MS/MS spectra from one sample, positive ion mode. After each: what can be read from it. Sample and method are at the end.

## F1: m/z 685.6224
(386.3414,1.00) [C26H44NO+] (384.3254,0.59) [C26H42NO+] (105.0700,0.43) [C8H9+] (401.3527,0.17) [C26H45N2O+] (403.3659,0.15) [C26H47N2O+]
(131.0855,0.13) [C10H11+] (117.0696,0.08) [C9H9+] (355.2965,0.06) [C20H39N2O3+] (452.4300,0.04) (147.9834,0.04)
(102.9210,0.04) (300.0373,0.04)
-> Tentative composition C44H81N2O3+. Confidence 0.67. It comes off at 1.0 min.
Structure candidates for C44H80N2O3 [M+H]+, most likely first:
CCCCCCCCCCCCCCCCCC(=O)NCc1cccc(CNC(=O)CCCCCCCCCCC(O)CCCCCC)c1, p=15%
CCCCCCCCCCCCCCCCCC(=O)NCc1ccc(CNC(=O)CCCCCCCCCCC(O)CCCCCC)cc1 (in silico), p=4%
none of these, p=81%

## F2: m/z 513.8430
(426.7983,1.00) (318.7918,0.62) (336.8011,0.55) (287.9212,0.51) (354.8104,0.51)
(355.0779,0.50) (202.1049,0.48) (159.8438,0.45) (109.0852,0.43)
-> Likely inorganic or metal-containing ion. Confidence 0.65. It comes off at 1.0 min.

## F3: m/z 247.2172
(247.2166,1.00) [precursor] (176.1431,0.72) [C12H18N+ loss of C4H9N] (202.1579,0.16) [C14H20N+ loss of C2H7N] (97.9548,0.11) (138.0708,0.11)
(57.0699,0.09) [C4H9+]
-> Tentative composition C16H27N2+. Confidence 0.74. It comes off at 1.1 min.
Structure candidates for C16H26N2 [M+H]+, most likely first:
pimetine, CN(C)CCN1CCC(Cc2ccccc2)CC1, p=19%
none of these, p=81%

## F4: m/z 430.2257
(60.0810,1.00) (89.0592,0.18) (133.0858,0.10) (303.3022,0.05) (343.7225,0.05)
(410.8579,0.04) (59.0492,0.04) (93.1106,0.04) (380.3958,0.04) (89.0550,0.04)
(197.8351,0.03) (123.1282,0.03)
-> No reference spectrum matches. Candidate ion formulas, none certain: C21H36NO6S+, score 0.42. Low-mass fragments fit 133.0858 C6H13O3+, 89.0592 C4H9O2+, 60.0810 C3H10N+. Possible markers: 89.0592 (polyethylene glycol unit). It comes off at 1.6 min.

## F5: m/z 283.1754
(89.0596,1.00) [C4H9O2+ from *CCOCCO] (133.0861,0.34) [C6H13O3+ from *CCOCCOCCO] (276.5479,0.05) (222.3563,0.04) (61.7504,0.04)
(58.4340,0.03) (50.1317,0.03)
-> C12H26O7, seen as [M+H]+; assigned to Hexaethylene glycol, OCCOCCOCCOCCOCCOCCO. Confidence 0.94. It comes off at 1.6 min.
Structure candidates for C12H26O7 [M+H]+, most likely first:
Hexaethylene glycol, OCCOCCOCCOCCOCCOCCO, p=94%
none of these, p=6%

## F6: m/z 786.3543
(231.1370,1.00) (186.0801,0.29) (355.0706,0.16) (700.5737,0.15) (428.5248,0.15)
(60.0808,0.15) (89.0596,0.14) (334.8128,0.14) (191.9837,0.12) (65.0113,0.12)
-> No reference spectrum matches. No confident formula. Low-mass fragments fit 89.0596 C4H9O2+, 60.0808 C3H10N+. It comes off at 1.6 min.

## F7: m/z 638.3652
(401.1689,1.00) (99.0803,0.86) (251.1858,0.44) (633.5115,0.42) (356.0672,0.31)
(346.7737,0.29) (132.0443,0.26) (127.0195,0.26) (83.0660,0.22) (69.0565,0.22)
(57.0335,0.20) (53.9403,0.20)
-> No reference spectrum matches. No confident formula. Low-mass fragments fit 99.0803 C6H11O+, 57.0335 C3H5O+. It comes off at 1.6 min.

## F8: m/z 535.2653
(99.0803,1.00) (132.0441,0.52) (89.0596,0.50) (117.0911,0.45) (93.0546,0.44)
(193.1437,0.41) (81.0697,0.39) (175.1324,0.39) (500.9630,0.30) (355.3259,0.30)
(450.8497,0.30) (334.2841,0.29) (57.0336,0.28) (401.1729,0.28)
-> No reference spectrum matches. Candidate ion formulas, none certain: C27H39N2O9+, score 0.19; C28H43N2O4S2+, score 0.15. Low-mass fragments fit 117.0911 C6H13O2+, 93.0546 C3H9O3+, 89.0596 C4H9O2+, 81.0697 C6H9+, 57.0336 C3H5O+. Possible markers: 89.0596 (polyethylene glycol unit). It comes off at 1.6 min.

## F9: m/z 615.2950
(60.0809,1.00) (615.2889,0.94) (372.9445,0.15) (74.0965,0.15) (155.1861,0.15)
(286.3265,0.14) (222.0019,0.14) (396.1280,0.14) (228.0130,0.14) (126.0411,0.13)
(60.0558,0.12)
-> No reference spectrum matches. No confident formula. Low-mass fragments fit 74.0965 C4H12N+, 60.0809 C3H10N+. It comes off at 1.7 min.

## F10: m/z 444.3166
(74.0964,1.00) (89.0597,0.87) [C4H9O2+] (59.0494,0.51) [C3H7O+] (103.0754,0.39) [C5H11O2+] (133.0859,0.35) [C6H13O3+]
(147.1016,0.23) [C7H15O3+] (60.0809,0.19) (73.0283,0.12) [C3H5O2+] (87.0442,0.12) [C4H7O2+] (101.0596,0.09) [C5H9O2+]
(286.8930,0.09) (151.1966,0.08) (121.0889,0.07) (71.9770,0.07)
-> Tentative composition C20H46NO9+. Confidence 0.65. It comes off at 1.7 min.

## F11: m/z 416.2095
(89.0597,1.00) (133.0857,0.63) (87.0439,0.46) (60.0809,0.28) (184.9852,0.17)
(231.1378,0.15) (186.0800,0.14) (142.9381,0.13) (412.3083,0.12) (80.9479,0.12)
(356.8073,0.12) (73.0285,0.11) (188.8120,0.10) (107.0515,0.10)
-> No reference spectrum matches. No confident formula. Low-mass fragments fit 89.0597 C4H9O2+, 87.0439 C4H7O2+, 73.0285 C3H5O2+, 60.0809 C3H10N+. Possible markers: 89.0597 (polyethylene glycol unit). It comes off at 1.7 min.

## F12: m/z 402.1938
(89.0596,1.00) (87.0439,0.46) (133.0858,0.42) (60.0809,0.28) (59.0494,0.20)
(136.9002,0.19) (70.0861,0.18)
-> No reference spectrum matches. Candidate ion formulas, none certain: C19H32NO6S+, score 0.79. If C19H32NO6S+: assigned ions: 133.0858 C6H13O3+, 89.0596 C4H9O2+, 87.0439 C4H7O2+, 60.0809 C3H10N+, 59.0494 C3H7O+. It comes off at 1.7 min.

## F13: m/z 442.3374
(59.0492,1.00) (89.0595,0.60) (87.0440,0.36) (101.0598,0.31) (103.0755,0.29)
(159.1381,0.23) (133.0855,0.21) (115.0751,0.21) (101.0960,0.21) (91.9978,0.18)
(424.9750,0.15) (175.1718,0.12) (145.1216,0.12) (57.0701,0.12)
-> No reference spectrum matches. No confident formula. Low-mass fragments fit 159.1381 C9H19O2+, 103.0755 C5H11O2+, 101.0598 C5H9O2+, 89.0595 C4H9O2+, 87.0440 C4H7O2+, 59.0492 C3H7O+, 57.0701 C4H9+. Possible markers: 89.0595 (polyethylene glycol unit). It comes off at 1.9 min.

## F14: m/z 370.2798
(89.0594,1.00) [C4H9O2+] (101.0595,0.97) [C5H9O2+] (59.0491,0.91) [C3H7O+] (115.0753,0.77) [C6H11O2+] (87.0439,0.76) [C4H7O2+]
(103.0751,0.45) [C5H11O2+] (117.0905,0.26) [C6H13O2+] (83.0852,0.26) [C6H11+] (133.0854,0.24) [C6H13O3+] (143.8301,0.20)
(64.0670,0.18) (63.0121,0.17)
-> Tentative composition C17H40NO7+. This spectrum alone may not be enough to confirm it. Confidence 0.65. It comes off at 1.9 min.

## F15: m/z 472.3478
(59.0492,1.00) [C3H7O+] (89.0597,0.93) [C4H9O2+] (101.0597,0.83) [C5H9O2+] (87.0442,0.44) [C4H7O2+] (455.4480,0.34)
(103.0753,0.32) [C5H11O2+] (115.1117,0.28) [C7H15O+] (191.9130,0.27) (63.9122,0.27) (57.0701,0.25) [C4H9+]
-> Ion C22H50NO9+, likely [M+NH4]+ of C22H46O9; structure open. Likely class: Organooxygen compounds. A better scan would help confirm this. Confidence 0.87. It comes off at 1.9 min.

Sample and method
Source: Homo sapiens
Instrument: Thermo Q Exactive Orbitrap
Genotype: wild type
Material: lung cancer cells
Method: reversed phase C30, positive mode
Time: 24 hours
Strain: A549
This injection: chromatography: Reversed phase; Phenomenex Kinetex C18 (150 x 2.1mm,2.6um)
Title: Compare lipid homeostasis in two distinct non-small cell lung cancer cell lines
Repository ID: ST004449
